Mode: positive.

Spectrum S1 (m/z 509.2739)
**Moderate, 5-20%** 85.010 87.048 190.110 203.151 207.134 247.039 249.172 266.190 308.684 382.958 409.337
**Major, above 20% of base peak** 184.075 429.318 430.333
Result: Ion formula C22H46NaO9S+; adduct and structure open. Another ion of the same compound would help confirm this. RT = 6.3 min

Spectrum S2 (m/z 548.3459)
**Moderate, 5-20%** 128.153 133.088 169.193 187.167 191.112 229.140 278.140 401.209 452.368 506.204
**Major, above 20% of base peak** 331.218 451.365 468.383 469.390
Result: Tentative composition C24H54NO10S+. Another ion of the same compound would help confirm this. RT = 6.3 min

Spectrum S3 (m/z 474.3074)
**Moderate, 5-20%** 85.104 121.062 133.084 [C6H13O3+] 147.117 [C11H15+] 175.124 177.112 [C8H17O4+] 195.120 [C12H19S+] 227.226 395.356 457.286 465.863
**Major, above 20% of base peak** 377.325 [C21H45O5+ (H3NO3S lost)] 378.330 394.354
Result: Tentative composition C21H48NO8S+. Another ion of the same compound would help confirm this. Estimated probability 0.54. RT = 6.5 min

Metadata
Source: Homo sapiens
Acquired on: maXis
Extract: ethanol-water (1:1)
Method: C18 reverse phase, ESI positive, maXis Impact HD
Clinical group: healthy
Material: skin swab, middle finger
Title: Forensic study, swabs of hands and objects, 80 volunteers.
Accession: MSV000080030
